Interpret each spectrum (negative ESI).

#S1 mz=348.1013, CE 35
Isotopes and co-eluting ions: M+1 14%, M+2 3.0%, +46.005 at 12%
mass=207.0256, y=100
mass=304.0418, y=85, annotation=C13H10N3O4S- loss of C3H8
ID: [M-H]- of C16H19N3O4S; a weak lead is Ampicillin, CC1(C)SC2C(NC(=O)C(N)c3ccccc3)C(=O)N2C1C(=O)O or something close to it. This scan alone may not settle the call. Observed at 32.2 min.
Possible structures for C16H19N3O4S [M-H]- (probability): Ampicillin, CC1(C)SC2C(NC(=O)C(N)c3ccccc3)C(=O)N2C1C(=O)O: 0.68; Penicillin T, CC1(C)SC2C(NC(=O)Cc3ccc(N)cc3)C(=O)N2C1C(=O)O: 0.03; none of these: 0.29

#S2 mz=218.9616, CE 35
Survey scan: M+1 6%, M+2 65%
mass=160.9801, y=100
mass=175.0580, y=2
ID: Best ion formula, uncertain: C8H5Cl2O3-. Much of the strong signal is not assigned to this ion. Observed at 32.2 min.

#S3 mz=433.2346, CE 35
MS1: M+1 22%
mass=151.0593, y=1
mass=152.9967, y=100, annotation=C3H6O5P-
mass=171.0489, y=7
ID: Tentatively the lipid LPA 18:2 (C21H39O7P, [M-H]-). This scan alone may not settle the call. Observed at 32.2 min.

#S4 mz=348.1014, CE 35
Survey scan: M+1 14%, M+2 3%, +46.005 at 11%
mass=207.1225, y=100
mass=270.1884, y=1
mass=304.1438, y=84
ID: Best ion formula, uncertain: C16H18N3O4S-. This scan alone may not settle the call. Much of the strong signal is not assigned to this ion. Observed at 32.2 min.

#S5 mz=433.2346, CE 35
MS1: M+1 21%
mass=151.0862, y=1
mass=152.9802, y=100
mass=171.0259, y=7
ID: Best ion formula, uncertain: C21H38O7P-. This scan alone may not settle the call. Much of the strong signal is not assigned to this ion. Observed at 32.2 min.

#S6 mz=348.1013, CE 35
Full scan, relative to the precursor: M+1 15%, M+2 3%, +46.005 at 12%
mass=207.0859, y=100, annotation=C12H15OS-
mass=304.0962, y=80
ID: [M-H]- of C16H19N3O4S; a weak lead is Ampicillin, CC1(C)SC2C(NC(=O)C(N)c3ccccc3)C(=O)N2C1C(=O)O or something close to it. This scan alone may not settle the call. Observed at 32.2 min.
Possible structures for C16H19N3O4S [M-H]- (probability): Ampicillin, CC1(C)SC2C(NC(=O)C(N)c3ccccc3)C(=O)N2C1C(=O)O: 0.56; CC1(C)SC2CN(NC(=O)Cc3ccccc3)C(=O)N2C1C(=O)O: 0.06; Penicillin T, CC1(C)SC2C(NC(=O)Cc3ccc(N)cc3)C(=O)N2C1C(=O)O: 0.06; cephradine, CC1=C(C(=O)O)N2C(=O)C(NC(=O)C(N)C3=CCC=CC3)C2SC1: 0.04; none of these: 0.28

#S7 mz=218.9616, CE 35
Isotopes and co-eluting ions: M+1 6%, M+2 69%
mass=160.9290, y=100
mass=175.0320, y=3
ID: Best ion formula, uncertain: C8H5Cl2O3-. Much of the strong signal is not assigned to this ion. Observed at 32.3 min.

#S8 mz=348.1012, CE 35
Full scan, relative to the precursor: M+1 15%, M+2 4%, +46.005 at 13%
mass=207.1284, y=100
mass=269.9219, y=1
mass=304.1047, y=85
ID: Best ion formula, uncertain: C16H18N3O4S-. This scan alone may not settle the call. Observed at 32.2 min.

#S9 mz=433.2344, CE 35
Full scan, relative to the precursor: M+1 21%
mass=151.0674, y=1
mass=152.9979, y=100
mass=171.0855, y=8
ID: Best ion formula, uncertain: C21H38O7P-. Much of the strong signal is not assigned to this ion. Observed at 32.2 min.

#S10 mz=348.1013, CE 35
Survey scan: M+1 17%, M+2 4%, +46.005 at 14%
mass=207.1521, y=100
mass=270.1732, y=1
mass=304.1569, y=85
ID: Best ion formula, uncertain: C16H18N3O4S-. This scan alone may not settle the call. Much of the strong signal is not assigned to this ion. Observed at 32.3 min.

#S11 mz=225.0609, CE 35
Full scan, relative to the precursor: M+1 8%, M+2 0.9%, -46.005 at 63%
mass=179.0201, y=100, annotation=C5H7O7- loss of C2H6O
mass=207.1255, y=1
ID: Best ion formula, uncertain: C7H13O8-. Observed at 32.3 min.

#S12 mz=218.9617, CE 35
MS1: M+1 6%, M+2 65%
mass=160.9578, y=100, annotation=C6H3Cl2O- loss of C2H2O2
mass=175.0541, y=3
ID: [M-H]- of C8H6Cl2O3; a weak lead is 2,4-Dichlorophenoxyacetic acid, O=C(O)COc1ccc(Cl)cc1Cl or something close to it. Likely class: Benzene and substituted derivatives. Observed at 32.2 min.
Possible structures for C8H6Cl2O3 [M-H]- (probability): 2,4-Dichlorophenoxyacetic acid, O=C(O)COc1ccc(Cl)cc1Cl: 0.33; 3,4-dichlorophenoxyacetic acid, O=C(O)COc1ccc(Cl)c(Cl)c1: 0.04; none of these: 0.63

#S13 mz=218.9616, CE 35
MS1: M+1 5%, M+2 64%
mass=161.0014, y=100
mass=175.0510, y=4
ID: Composition C8H5Cl2O3-; not identified further. This scan alone may not settle the call. Much of the strong signal is not assigned to this ion. Observed at 32.2 min.

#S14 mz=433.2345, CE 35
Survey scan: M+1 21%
mass=152.9895, y=100
mass=171.0647, y=7, annotation=C8H11O4-
ID: Tentatively the lipid LPA 18:2 (C21H39O7P, [M-H]-). Observed at 32.3 min.

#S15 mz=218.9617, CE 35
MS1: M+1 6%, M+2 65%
mass=160.9568, y=100, annotation=C6H3Cl2O- loss of C2H2O2
mass=175.0541, y=2
ID: [M-H]- of C8H6Cl2O3; a weak lead is 2,4-Dichlorophenoxyacetic acid, O=C(O)COc1ccc(Cl)cc1Cl or something close to it. Likely class: Benzene and substituted derivatives. Observed at 32.2 min.
Possible structures for C8H6Cl2O3 [M-H]- (probability): 2,4-Dichlorophenoxyacetic acid, O=C(O)COc1ccc(Cl)cc1Cl: 0.33; 3,4-dichlorophenoxyacetic acid, O=C(O)COc1ccc(Cl)c(Cl)c1: 0.04; none of these: 0.63

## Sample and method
Listed for the study as a whole: Jatropha curcas, blank sample
Mass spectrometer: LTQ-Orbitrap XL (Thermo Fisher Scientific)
Sample: organism: Jatropha curcas; dev stage: stage 2; isolate: KDRI2022_SE15_JC0002; tissue: fruit
Study: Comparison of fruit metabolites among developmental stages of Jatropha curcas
